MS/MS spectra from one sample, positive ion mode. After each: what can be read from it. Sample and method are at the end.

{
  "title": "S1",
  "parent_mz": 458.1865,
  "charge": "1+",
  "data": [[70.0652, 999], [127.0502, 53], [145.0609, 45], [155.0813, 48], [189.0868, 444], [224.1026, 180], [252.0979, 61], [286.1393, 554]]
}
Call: Best ion formula, uncertain: C18H28N5O9+. This ion alone may not settle the call. Estimated probability 0.73. Observed at 1.7 min.
Annotated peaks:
- 286.1393 = C12H20N3O5+
- 252.0979 = C11H14N3O4+
- 224.1026 = C10H14N3O3+
- 189.0868 = C7H13N2O4+
- 155.0813 = C7H11N2O2+
- 145.0609 = C5H9N2O3+
- 127.0502 = C5H7N2O2+
- 70.0652 = C4H8N+

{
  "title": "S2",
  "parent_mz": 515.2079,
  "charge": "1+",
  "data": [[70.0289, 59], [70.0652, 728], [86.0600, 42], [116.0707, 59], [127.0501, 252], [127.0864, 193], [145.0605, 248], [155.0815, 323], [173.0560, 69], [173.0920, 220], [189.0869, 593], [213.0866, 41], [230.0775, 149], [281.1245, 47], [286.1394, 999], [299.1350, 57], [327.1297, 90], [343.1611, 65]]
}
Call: Low-mass fragments fit 173.0920 C7H13N2O3+, 155.0815 C7H11N2O2+, 145.0605 C5H9N2O3+, 127.0864 C6H11N2O+, 127.0501 C5H7N2O2+, 116.0707 C5H10NO2+, 70.0652 C4H8N+, 70.0289 C3H4NO+. Possible markers: 70.0652 (proline immonium). Tentative formulas, best first: C20H31N6O10+, score 0.11. Observed at 1.7 min.

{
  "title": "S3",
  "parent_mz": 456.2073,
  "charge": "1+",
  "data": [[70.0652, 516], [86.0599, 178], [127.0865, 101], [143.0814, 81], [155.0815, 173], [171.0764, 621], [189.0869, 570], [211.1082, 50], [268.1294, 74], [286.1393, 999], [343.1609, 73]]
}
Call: Likely formula C19H29N5O8 ([M+H]+, ion C19H30N5O8+). A better scan would help confirm this. Estimated probability 0.92. Observed at 1.8 min.
Annotated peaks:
- 343.1609 = C14H23N4O6+
- 286.1393 = C12H20N3O5+
- 268.1294 = C12H18N3O4+
- 211.1082 = C10H15N2O3+
- 189.0869 = C7H13N2O4+
- 171.0764 = C7H11N2O3+
- 155.0815 = C7H11N2O2+
- 143.0814 = C6H11N2O2+
- 127.0865 = C6H11N2O+
- 86.0599 = C4H8NO+
- 70.0652 = C4H8N+

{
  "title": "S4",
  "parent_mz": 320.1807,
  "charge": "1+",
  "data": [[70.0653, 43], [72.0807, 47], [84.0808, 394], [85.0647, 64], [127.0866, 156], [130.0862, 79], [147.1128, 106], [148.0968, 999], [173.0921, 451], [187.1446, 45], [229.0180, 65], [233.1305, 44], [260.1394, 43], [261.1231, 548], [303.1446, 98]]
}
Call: Likely formula C13H25N3O6 ([M+H]+, ion C13H26N3O6+). A better scan would help confirm this. Estimated probability 0.75. Observed at 2.0 min.
Structure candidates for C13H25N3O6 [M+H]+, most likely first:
- Leu-Thr-Ser, CC(C)CC(N)C(=O)NC(C(=O)NC(CO)C(=O)O)C(C)O (0.10)
- none of these (0.90)
Annotated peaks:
- 187.1446 = C9H19N2O2+
- 173.0921 = C7H13N2O3+
- 148.0968 = C6H14NO3+
- 147.1128 = C6H15N2O2+
- 130.0862 = C6H12NO2+
- 127.0866 = C6H11N2O+
- 85.0647 = C5H9O+
- 84.0808 = C5H10N+
- 72.0807 = C4H10N+
- 70.0653 = C4H8N+

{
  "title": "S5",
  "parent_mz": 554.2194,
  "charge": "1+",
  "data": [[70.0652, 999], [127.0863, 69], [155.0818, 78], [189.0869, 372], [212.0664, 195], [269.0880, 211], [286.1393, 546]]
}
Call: Low-mass fragments fit 155.0818 C7H11N2O2+, 70.0652 C4H8N+. Possible markers: 70.0652 (proline immonium). Observed at 2.0 min.

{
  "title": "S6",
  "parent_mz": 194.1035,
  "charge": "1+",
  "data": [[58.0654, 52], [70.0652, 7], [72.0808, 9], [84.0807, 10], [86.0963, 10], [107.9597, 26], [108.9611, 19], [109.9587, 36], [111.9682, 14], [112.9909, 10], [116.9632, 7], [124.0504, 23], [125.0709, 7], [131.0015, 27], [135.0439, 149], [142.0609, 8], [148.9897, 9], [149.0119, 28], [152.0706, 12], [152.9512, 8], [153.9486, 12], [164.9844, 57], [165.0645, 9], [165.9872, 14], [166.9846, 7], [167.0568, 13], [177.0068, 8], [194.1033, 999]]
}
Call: Low-mass fragments fit 152.0706 C8H10NO2+, 124.0504 C5H6N3O+, 86.0963 C5H12N+, 84.0807 C5H10N+, 72.0808 C4H10N+, 58.0654 C3H8N+. Observed at 2.1 min.

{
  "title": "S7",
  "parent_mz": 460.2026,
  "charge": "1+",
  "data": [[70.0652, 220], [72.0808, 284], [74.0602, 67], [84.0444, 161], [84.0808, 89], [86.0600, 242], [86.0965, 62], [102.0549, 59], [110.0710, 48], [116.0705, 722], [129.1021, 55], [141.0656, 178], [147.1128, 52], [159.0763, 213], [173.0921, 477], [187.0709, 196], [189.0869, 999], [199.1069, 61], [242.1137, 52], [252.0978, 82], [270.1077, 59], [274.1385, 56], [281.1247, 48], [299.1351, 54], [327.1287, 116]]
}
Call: Low-mass fragments fit 173.0921 C7H13N2O3+, 159.0763 C6H11N2O3+, 147.1128 C6H15N2O2+, 141.0656 C6H9N2O2+, 129.1021 C6H13N2O+, 116.0705 C5H10NO2+, 102.0549 C4H8NO2+, 86.0965 C5H12N+, 86.0600 C4H8NO+, 84.0808 C5H10N+, 84.0444 C4H6NO+, 74.0602 C3H8NO+, 72.0808 C4H10N+, 70.0652 C4H8N+. Possible markers: 84.0444 (glutamate or glutamine fragment), 70.0652 (proline immonium). Tentative formulas, best first: C21H31N3NaO7+, score 0.13. Observed at 2.1 min.

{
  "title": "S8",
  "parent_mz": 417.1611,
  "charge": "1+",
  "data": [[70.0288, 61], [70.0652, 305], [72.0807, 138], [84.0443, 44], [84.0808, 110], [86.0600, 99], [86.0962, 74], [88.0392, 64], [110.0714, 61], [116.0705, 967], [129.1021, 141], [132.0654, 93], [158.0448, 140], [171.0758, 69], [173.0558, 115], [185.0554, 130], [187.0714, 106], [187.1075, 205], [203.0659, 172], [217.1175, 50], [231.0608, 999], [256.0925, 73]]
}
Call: Low-mass fragments fit 173.0558 C6H9N2O4+, 171.0758 C7H11N2O3+, 132.0654 C5H10NO3+, 129.1021 C6H13N2O+, 116.0705 C5H10NO2+, 88.0392 C3H6NO2+, 86.0962 C5H12N+, 86.0600 C4H8NO+, 84.0808 C5H10N+, 72.0807 C4H10N+, 70.0652 C4H8N+, 70.0288 C3H4NO+. Possible markers: 70.0652 (proline immonium). Observed at 2.1 min.

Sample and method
Organism: Nasua nasua
MS platform: Q Exactive
Study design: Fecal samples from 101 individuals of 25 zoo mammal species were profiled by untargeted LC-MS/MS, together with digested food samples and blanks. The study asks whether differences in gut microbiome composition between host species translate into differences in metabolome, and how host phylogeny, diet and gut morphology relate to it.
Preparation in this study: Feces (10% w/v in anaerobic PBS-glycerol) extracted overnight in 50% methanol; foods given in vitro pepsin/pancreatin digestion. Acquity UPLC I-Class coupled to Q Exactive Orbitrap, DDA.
Extract: 50% methanol
Method: LC-MS/MS, Q Exactive, DDA
Material: feces
Title: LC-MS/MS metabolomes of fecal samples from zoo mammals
Keywords: Feces
Repository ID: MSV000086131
